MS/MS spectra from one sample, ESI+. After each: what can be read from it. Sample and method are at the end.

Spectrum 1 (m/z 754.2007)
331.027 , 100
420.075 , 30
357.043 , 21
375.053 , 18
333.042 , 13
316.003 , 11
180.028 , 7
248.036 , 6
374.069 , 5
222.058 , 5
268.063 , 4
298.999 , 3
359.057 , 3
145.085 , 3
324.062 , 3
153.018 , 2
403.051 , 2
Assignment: Ranked ion formulas (unconfirmed): C27H41NNaO22+ (100% of fragment height). RT = 10.1 min

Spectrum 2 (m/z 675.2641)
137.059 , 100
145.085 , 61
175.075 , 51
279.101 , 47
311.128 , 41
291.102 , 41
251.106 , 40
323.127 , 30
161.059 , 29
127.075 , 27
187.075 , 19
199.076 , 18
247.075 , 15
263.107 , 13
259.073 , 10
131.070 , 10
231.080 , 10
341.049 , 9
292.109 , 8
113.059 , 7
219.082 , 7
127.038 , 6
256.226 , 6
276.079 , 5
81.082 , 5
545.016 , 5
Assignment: Best ion formula, uncertain: C34H43O14+. RT = 10.0 min.
Assigned peaks: 113.059 = C6H9O2+; 127.038 = C6H7O3+; 127.075 = C7H11O2+; 131.070 = C6H11O3+; 137.059 = C8H9O2+; 145.085 = C7H13O3+; 161.059 = C10H9O2+; 175.075 = C11H11O2+; 187.075 = C12H11O2+; 231.080 = C17H11O+; 247.075 = C17H11O2+; 251.106 = C17H15O2+; 279.101 = C18H15O3+; 323.127 = C20H19O4+; 341.049 = C14H13O10+

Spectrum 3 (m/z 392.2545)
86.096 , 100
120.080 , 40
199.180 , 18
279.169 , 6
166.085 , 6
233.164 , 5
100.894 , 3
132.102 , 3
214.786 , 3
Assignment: [M+H]+ of C21H33N3O4; a weak lead is Leu-Ile-Phe, CCC(C)C(NC(=O)C(N)CC(C)C)C(=O)NC(Cc1ccccc1)C(=O)O or something close to it. Likely class: Polypeptides. RT = 9.8 min.
Ranked candidates for C21H33N3O4 [M+H]+: Leu-Leu-Phe, CC(C)CC(N)C(=O)NC(CC(C)C)C(=O)NC(Cc1ccccc1)C(=O)O (14%); Ile-Leu-Phe, CCC(C)C(N)C(=O)NC(CC(C)C)C(=O)NC(Cc1ccccc1)C(=O)O (5%); Ile-Ile-Phe, CCC(C)C(N)C(=O)NC(C(=O)NC(Cc1ccccc1)C(=O)O)C(C)CC (4%); Leu-Ile-Phe, CCC(C)C(NC(=O)C(N)CC(C)C)C(=O)NC(Cc1ccccc1)C(=O)O (3%); something else (74%)
Assigned peaks: 86.096 = C5H12N+; 120.080 = C8H10N+; 166.085 = C9H12NO2+; 199.180 = C11H23N2O+; 233.164 = C14H21N2O+; 279.169 = C15H23N2O3+

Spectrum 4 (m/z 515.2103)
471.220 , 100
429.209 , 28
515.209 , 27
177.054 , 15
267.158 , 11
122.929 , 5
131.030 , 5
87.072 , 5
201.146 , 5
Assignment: C22H36NaO12+; most likely C22H36O12 as [M+Na]+. No structure assigned. RT = 10.5 min

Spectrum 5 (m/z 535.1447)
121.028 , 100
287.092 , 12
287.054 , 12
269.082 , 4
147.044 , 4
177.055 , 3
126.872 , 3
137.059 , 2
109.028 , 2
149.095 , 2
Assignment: Best ion formula, uncertain: C25H27O13+. RT = 9.8 min.
Assigned peaks: 121.028 = C7H5O2+; 287.054 = C15H11O6+

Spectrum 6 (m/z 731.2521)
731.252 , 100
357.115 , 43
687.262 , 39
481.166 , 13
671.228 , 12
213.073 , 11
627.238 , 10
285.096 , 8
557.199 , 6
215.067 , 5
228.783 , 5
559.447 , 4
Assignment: C34H44NaO16+; most likely C34H44O16 as [M+Na]+. No structure assigned. RT = 10.8 min.
Assigned peaks: 213.073 = C8H14NaO5+; 215.067 = C11H12NaO3+; 285.096 = C13H17O7+; 481.166 = C21H30NaO11+; 627.238 = C31H40NaO12+; 671.228 = C32H40NaO14+; 687.262 = C33H44NaO14+; 731.252 = precursor

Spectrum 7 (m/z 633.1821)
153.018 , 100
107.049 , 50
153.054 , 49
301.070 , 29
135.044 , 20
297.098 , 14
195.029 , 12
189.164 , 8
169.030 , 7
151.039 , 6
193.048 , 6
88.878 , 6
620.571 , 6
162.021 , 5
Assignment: C30H33O15+; most likely C30H32O15 as [M+H]+. No structure assigned. RT = 10.6 min.
Assigned peaks: 107.049 = C7H7O+; 135.044 = C8H7O2+; 151.039 = C8H7O3+; 153.018 = C7H5O4+; 153.054 = C8H9O3+; 193.048 = C10H9O4+; 195.029 = C9H7O5+; 301.070 = C16H13O6+

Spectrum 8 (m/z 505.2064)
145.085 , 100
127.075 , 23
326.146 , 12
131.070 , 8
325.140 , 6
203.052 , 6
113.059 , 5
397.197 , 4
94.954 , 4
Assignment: Best ion formula, uncertain: C24H34NaO10+. Another ion of the same compound would help confirm this. RT = 10.1 min.
Assigned peaks: 113.059 = C6H9O2+; 127.075 = C7H11O2+; 131.070 = C6H11O3+; 145.085 = C7H13O3+; 203.052 = C6H12NaO6+; 325.140 = C18H22NaO4+; 397.197 = C22H30NaO5+

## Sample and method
Source: Sorghum bicolor
Mass spectrometer: Orbitrap Fusion
Preparation in this study: Roots ground under dry ice, methanol-chloroform-water extraction, polar phase concentrated 5x; Acquity HSS T3 UPLC, water/acetonitrile with formic acid, Orbitrap Fusion, positive ESI, data-dependent HCD MS2.
Study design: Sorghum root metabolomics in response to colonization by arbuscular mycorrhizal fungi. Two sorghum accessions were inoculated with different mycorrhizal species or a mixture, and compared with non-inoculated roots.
Material: root
Strain: accession PI29
Method: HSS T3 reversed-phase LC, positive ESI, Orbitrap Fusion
Dataset: Sorghum Root Metabolomics
Keywords: Sorghum, root, plant
MassIVE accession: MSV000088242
